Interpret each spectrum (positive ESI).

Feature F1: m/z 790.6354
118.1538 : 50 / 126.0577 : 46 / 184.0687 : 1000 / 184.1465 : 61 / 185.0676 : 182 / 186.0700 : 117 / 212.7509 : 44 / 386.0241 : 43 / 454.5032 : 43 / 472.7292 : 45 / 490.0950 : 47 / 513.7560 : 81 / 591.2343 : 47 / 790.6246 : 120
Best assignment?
The ion is C44H89NO8P+. A better scan would help confirm this. Some main peaks are unassigned, so the spectrum may be mixed. Elutes at 6.9 min.

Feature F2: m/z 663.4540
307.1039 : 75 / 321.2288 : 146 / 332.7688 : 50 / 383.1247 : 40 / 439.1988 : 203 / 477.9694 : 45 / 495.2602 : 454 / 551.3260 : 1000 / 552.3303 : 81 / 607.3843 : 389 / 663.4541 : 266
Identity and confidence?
The ion is C42H64O4P+. A better scan would help confirm this. Elutes at 7.9 min.

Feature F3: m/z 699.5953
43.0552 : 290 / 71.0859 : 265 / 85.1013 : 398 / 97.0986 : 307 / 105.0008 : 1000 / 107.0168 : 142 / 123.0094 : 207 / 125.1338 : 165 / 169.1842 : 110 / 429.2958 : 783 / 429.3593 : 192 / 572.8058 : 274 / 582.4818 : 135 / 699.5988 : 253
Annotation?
Unassigned. Elutes at 8.4 min.

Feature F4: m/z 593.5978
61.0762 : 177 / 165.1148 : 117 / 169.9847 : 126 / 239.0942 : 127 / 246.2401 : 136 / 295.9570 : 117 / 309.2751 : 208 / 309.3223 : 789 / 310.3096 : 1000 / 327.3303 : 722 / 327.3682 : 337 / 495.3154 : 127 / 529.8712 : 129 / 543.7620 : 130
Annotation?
Likely formula C38H76N2O2 ([M+H]+, ion C38H77N2O2+). Some main peaks are unassigned, so the spectrum may be mixed. Elutes at 7.6 min.

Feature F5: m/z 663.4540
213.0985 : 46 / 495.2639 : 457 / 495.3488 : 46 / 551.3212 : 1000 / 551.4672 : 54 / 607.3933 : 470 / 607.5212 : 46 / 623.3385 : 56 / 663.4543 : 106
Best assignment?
The ion is C42H64O4P+. A better scan would help confirm this. Elutes at 8.3 min.

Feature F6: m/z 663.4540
64.0046 : 47 / 323.0351 : 51 / 327.0790 : 84 / 383.1367 : 60 / 439.2045 : 93 / 495.2648 : 1000 C30H40O4P+ / 495.3322 : 196 / 551.3284 : 906 C34H48O4P+ / 551.4313 : 62 / 552.2624 : 48 / 558.1406 : 56 / 607.3876 : 723 C38H56O4P+ loss of C4H8 / 614.1386 : 42 / 663.4490 : 310 precursor
Identity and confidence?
[M+H]+ of C42H63O4P; a weak lead is Tris(2,4-di-tert-butylphenyl)phosphate, CC(C)(C)c1ccc(OP(=O)(Oc2ccc(C(C)(C)C)cc2C(C)(C)C)Oc2ccc(C(C)(C)C)cc2C(C)(C)C)c(C(C)(C)C)c1 or something close to it. A better scan would help confirm this. Elutes at 7.4 min.
Structure candidates for C42H63O4P [M+H]+, most likely first: Tris(2,4-di-tert-butylphenyl)phosphate, CC(C)(C)c1ccc(OP(=O)(Oc2ccc(C(C)(C)C)cc2C(C)(C)C)Oc2ccc(C(C)(C)C)cc2C(C)(C)C)c(C(C)(C)C)c1, p=0.38; tris(2,3-ditert-butylphenyl) phosphate, CC(C)(C)c1cccc(OP(=O)(Oc2cccc(C(C)(C)C)c2C(C)(C)C)Oc2cccc(C(C)(C)C)c2C(C)(C)C)c1C(C)(C)C, p=0.04; none of these, p=0.58

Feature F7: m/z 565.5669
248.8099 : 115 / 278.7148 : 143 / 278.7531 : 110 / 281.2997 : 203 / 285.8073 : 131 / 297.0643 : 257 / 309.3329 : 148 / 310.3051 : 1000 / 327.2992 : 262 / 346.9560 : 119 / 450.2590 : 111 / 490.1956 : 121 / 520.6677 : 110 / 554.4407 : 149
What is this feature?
Best ion formula, uncertain: C36H73N2O2+. Some main peaks are unassigned, so the spectrum may be mixed. Elutes at 7.0 min.

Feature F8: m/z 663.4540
57.0695 : 125 C4H9+ (*C(C)(C)C) / 321.8895 : 54 / 383.1418 : 55 / 439.2007 : 131 C26H32O4P+ / 495.2704 : 895 / 547.3139 : 121 / 551.3277 : 953 C34H48O4P+ / 551.5363 : 53 / 552.3432 : 87 / 607.3876 : 1000 C38H56O4P+ loss of C4H8 / 607.4927 : 75 / 608.4001 : 179 / 608.5812 : 49 / 663.4557 : 369 precursor
Which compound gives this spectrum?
[M+H]+ of C42H63O4P, probably Tris(2,4-di-tert-butylphenyl)phosphate, CC(C)(C)c1ccc(OP(=O)(Oc2ccc(C(C)(C)C)cc2C(C)(C)C)Oc2ccc(C(C)(C)C)cc2C(C)(C)C)c(C(C)(C)C)c1. A better scan would help confirm this. Elutes at 7.7 min.
Structure candidates for C42H63O4P [M+H]+, most likely first: Tris(2,4-di-tert-butylphenyl)phosphate, CC(C)(C)c1ccc(OP(=O)(Oc2ccc(C(C)(C)C)cc2C(C)(C)C)Oc2ccc(C(C)(C)C)cc2C(C)(C)C)c(C(C)(C)C)c1, p=0.73; tris(3,5-ditert-butylphenyl) phosphate, CC(C)(C)c1cc(OP(=O)(Oc2cc(C(C)(C)C)cc(C(C)(C)C)c2)Oc2cc(C(C)(C)C)cc(C(C)(C)C)c2)cc(C(C)(C)C)c1, p=0.04; none of these, p=0.23

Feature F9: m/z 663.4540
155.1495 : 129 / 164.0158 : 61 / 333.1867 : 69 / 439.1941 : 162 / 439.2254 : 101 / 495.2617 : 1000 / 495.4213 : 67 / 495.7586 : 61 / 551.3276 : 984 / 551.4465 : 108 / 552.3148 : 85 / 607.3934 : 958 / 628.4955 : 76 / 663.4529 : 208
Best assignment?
The ion is C42H64O4P+. A better scan would help confirm this. Elutes at 7.2 min.

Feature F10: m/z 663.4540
57.0706 : 122 C4H9+ (*C(C)(C)C) / 383.1331 : 118 / 436.1808 : 63 / 439.2042 : 180 / 495.2628 : 1000 C30H40O4P+ / 496.2501 : 57 / 551.3274 : 813 C34H48O4P+ / 551.4856 : 55 / 552.9911 : 48 / 607.3860 : 685 / 607.5081 : 53 / 607.6017 : 55 / 608.5353 : 44 / 663.4565 : 298 precursor
Which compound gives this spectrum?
[M+H]+ of C42H63O4P, probably Tris(2,4-di-tert-butylphenyl)phosphate, CC(C)(C)c1ccc(OP(=O)(Oc2ccc(C(C)(C)C)cc2C(C)(C)C)Oc2ccc(C(C)(C)C)cc2C(C)(C)C)c(C(C)(C)C)c1. A better scan would help confirm this. Elutes at 6.9 min.
Structure candidates for C42H63O4P [M+H]+, most likely first: Tris(2,4-di-tert-butylphenyl)phosphate, CC(C)(C)c1ccc(OP(=O)(Oc2ccc(C(C)(C)C)cc2C(C)(C)C)Oc2ccc(C(C)(C)C)cc2C(C)(C)C)c(C(C)(C)C)c1, p=0.74; tris(3,5-ditert-butylphenyl) phosphate, CC(C)(C)c1cc(OP(=O)(Oc2cc(C(C)(C)C)cc(C(C)(C)C)c2)Oc2cc(C(C)(C)C)cc(C(C)(C)C)c2)cc(C(C)(C)C)c1, p=0.04; none of these, p=0.22

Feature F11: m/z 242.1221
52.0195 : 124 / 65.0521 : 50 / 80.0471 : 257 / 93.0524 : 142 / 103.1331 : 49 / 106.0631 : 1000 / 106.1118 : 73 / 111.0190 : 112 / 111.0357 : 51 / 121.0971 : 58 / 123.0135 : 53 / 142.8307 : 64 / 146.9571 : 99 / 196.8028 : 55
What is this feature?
Best ion formula, uncertain: C12H20NO2S+. A better scan would help confirm this. Some main peaks are unassigned, so the spectrum may be mixed. Elutes at 7.4 min.

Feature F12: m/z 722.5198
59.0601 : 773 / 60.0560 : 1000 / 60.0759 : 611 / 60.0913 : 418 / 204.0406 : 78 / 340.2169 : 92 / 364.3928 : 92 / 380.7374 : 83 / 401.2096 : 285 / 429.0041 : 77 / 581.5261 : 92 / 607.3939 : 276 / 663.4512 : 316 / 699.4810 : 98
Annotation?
Not annotated. Elutes at 6.5 min.

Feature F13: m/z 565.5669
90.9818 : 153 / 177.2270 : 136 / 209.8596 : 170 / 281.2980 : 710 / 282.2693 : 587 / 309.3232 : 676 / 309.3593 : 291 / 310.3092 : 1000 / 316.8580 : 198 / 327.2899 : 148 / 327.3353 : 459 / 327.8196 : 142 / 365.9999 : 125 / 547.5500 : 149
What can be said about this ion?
The ion is C36H73N2O2+. Some main peaks are unassigned, so the spectrum may be mixed. Elutes at 6.7 min.

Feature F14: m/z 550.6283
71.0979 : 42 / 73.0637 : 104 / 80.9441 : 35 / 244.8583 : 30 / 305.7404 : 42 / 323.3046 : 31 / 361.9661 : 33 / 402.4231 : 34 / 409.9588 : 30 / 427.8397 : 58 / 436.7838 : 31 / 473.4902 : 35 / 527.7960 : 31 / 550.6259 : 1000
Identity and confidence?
Likely inorganic or metal-containing ion. Elutes at 6.4 min.

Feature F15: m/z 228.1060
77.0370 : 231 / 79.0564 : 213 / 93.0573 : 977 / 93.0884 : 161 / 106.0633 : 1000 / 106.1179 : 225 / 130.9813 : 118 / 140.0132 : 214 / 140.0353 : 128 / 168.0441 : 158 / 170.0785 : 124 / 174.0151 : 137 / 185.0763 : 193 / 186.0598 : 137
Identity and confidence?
Best ion formula, uncertain: C11H18NO2S+. The call may need more than this one scan. Some main peaks are unassigned, so the spectrum may be mixed. Elutes at 8.4 min.

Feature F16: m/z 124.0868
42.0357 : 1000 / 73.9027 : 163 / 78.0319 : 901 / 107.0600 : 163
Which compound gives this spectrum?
The ion is C6H10N3+. A better scan would help confirm this. Some main peaks are unassigned, so the spectrum may be mixed. Elutes at 7.3 min.

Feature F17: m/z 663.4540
45.0423 : 91 / 71.8755 : 53 / 327.0801 : 59 / 439.2093 : 120 / 495.2640 : 911 C30H40O4P+ / 495.4443 : 53 / 496.0910 : 47 / 504.1751 : 49 / 551.3299 : 1000 / 607.3895 : 836 C38H56O4P+ loss of C4H8 / 607.5210 : 52 / 608.3549 : 51 / 608.3987 : 87 / 634.9788 : 51
What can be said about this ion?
The ion is C42H64O4P+. A better scan would help confirm this. Elutes at 6.5 min.

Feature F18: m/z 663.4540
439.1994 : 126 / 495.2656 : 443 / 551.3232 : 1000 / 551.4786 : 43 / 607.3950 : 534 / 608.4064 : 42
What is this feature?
The ion is C42H64O4P+. A better scan would help confirm this. Elutes at 6.3 min.

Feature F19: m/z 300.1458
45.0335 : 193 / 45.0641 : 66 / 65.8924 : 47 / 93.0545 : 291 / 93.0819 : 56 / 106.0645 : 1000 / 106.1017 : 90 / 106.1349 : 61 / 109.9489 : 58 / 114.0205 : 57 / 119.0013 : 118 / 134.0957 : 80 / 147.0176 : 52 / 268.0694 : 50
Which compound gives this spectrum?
Unknown. Elutes at 6.2 min.

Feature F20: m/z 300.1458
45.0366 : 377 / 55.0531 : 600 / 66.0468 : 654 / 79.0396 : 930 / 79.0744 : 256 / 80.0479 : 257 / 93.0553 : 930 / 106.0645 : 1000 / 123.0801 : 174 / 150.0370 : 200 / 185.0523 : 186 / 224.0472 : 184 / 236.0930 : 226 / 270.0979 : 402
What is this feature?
No confident match or formula. Elutes at 7.4 min.

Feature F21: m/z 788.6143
60.0800 : 130 C3H10N+ / 85.0744 : 116 / 87.0432 : 52 C4H7O2+ / 104.1061 : 53 C5H14NO+ / 124.0806 : 63 / 146.8438 : 44 / 184.0751 : 1000 C12H10NO+ / 184.1703 : 65 / 558.7195 : 42 / 788.6185 : 258 precursor
What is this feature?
A weak lead: PC 36:1, C44H86NO8P, [M+H]+. A better scan would help confirm this. Elutes at 6.4 min.

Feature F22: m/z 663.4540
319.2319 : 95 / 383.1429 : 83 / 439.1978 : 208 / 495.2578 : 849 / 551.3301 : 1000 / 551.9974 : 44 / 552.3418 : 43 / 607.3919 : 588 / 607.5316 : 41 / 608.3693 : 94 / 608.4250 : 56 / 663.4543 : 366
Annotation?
The ion is C42H64O4P+. A better scan would help confirm this. Elutes at 7.0 min.

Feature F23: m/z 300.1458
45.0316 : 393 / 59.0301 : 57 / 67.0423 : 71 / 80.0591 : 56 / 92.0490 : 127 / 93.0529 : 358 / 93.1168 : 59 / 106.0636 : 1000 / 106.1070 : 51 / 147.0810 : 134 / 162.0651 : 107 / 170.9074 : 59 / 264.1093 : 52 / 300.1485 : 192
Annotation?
Not annotated. Elutes at 7.3 min.

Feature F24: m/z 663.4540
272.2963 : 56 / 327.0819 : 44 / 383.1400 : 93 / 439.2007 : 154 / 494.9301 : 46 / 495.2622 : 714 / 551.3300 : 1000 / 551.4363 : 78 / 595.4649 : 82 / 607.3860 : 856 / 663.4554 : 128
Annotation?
The ion is C42H64O4P+. A better scan would help confirm this. Elutes at 6.6 min.

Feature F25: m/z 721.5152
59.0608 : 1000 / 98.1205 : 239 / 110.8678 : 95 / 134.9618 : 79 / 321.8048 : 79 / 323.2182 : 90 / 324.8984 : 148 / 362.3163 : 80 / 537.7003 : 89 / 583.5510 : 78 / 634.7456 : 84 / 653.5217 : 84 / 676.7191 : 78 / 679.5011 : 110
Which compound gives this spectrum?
Neutral losses: C2H2O to 679.5011. Elutes at 7.3 min.

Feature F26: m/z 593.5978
44.0494 : 57 C2H6N+ / 44.0728 : 43 / 97.1022 : 124 / 131.0673 : 45 / 210.1891 : 125 / 216.1581 : 136 / 221.1441 : 77 / 309.3285 : 192 / 309.3729 : 49 / 310.3094 : 1000 C20H40NO+ / 327.3302 : 189 / 337.3628 : 47 / 436.4118 : 60 / 593.5948 : 190 precursor
What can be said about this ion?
Likely formula C38H76N2O2 ([M+H]+, ion C38H77N2O2+). Class: Fatty Acyls. Elutes at 7.2 min.
Structure candidates for C38H76N2O2 [M+H]+, most likely first: CCCCCCCCCCCCCCCCCC(=O)NCCNC(=O)CCCCCCCCCCCCCCCCC, p=0.43; CC(C)CCCCCCCCCCCCCCC(=O)NCCNC(=O)CCCCCCCCCCCCCCC(C)C, p=0.09; none of these, p=0.48

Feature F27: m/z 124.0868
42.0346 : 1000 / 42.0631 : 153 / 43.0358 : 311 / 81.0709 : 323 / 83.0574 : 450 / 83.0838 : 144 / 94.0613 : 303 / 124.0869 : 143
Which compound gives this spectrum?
Best ion formula, uncertain: C6H10N3+. Elutes at 7.5 min.

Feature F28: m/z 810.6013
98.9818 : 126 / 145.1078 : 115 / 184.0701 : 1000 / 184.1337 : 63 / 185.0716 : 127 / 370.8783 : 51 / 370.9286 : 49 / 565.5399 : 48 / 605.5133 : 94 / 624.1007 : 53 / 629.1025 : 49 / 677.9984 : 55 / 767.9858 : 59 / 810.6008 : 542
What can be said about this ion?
The ion is C46H85NO8P+. Elutes at 6.4 min.

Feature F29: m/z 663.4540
57.0711 : 85 / 59.0595 : 46 / 383.1279 : 82 / 439.1885 : 113 / 495.2669 : 1000 / 495.4070 : 63 / 551.3281 : 875 C34H48O4P+ / 551.4356 : 78 / 607.3914 : 575 C38H56O4P+ loss of C4H8 / 608.3938 : 72 / 663.4608 : 246
Identity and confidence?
The ion is C42H64O4P+. Class: Organic phosphoric acids and derivatives. A better scan would help confirm this. Elutes at 6.7 min.

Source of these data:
Source: Rattus norvegicus
Method: lipidomics CSH MS/MS positive
Material: plasma
Group: pooled sample per diet group
Treatment: whole grain + resistant starch
Project: Metabolomics Workbench ST000343 - GNPS - Modification of metabolites by gut microbiota in response to diet
